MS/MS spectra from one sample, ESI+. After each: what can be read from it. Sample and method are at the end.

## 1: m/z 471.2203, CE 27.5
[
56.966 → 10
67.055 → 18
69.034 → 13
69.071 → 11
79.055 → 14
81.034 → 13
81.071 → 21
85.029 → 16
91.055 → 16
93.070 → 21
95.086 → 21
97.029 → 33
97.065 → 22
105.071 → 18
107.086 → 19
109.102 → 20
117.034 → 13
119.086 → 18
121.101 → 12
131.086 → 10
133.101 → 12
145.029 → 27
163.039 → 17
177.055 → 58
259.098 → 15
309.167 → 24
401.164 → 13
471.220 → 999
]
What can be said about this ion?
Mass differences fit C6H10O5 to 309.167. Low-mass fragments fit 133.101 C10H13+, 131.086 C10H11+, 121.101 C9H13+, 119.086 C9H11+, 109.102 C8H13+, 107.086 C8H11+, 105.071 C8H9+, 97.065 C6H9O+, 97.029 C5H5O2+, 95.086 C7H11+, 93.070 C7H9+, 91.055 C7H7+, 79.055 C6H7+. Possible markers: 91.055 (benzyl or tropylium). Tentative formulas, best first: C21H36NaO10+, score 0.21; C27H35O5S+, score 0.18. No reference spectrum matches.

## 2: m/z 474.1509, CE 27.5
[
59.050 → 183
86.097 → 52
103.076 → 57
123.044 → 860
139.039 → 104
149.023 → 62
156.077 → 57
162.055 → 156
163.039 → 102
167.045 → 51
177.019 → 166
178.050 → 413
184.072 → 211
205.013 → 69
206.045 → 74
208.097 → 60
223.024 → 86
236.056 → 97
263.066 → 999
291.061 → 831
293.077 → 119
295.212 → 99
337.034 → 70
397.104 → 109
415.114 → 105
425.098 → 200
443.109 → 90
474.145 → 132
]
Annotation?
Low-mass fragments fit 156.077 C6H10N3O2+, 139.039 C7H7O3+, 123.044 C7H7O2+, 86.097 C5H12N+. Tentative formulas, best first: C22H24N3O9+, score 0.46. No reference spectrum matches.

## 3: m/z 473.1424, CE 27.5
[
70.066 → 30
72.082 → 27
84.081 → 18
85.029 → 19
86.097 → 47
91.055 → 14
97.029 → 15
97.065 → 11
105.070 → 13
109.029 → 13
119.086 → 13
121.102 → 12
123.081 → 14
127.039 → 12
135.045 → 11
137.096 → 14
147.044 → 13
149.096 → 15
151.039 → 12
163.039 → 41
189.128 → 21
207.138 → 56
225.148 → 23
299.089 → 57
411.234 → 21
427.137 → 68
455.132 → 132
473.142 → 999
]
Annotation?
Mass differences fit H2O to 455.132, CH2O2 to 427.137. Low-mass fragments fit 151.039 C8H7O3+, 149.096 C10H13O+, 137.096 C9H13O+, 127.039 C6H7O3+, 123.081 C8H11O+, 121.102 C9H13+, 119.086 C9H11+, 109.029 C6H5O2+, 105.070 C8H9+, 97.065 C6H9O+, 97.029 C5H5O2+, 91.055 C7H7+, 86.097 C5H12N+, 85.029 C4H5O2+, 84.081 C5H10N+. Possible markers: 86.097 (leucine or isoleucine immonium). Formula: undetermined. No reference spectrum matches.

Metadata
Source given for the study: Coffea arabica
Mass spectrometer: Q Exactive
Project: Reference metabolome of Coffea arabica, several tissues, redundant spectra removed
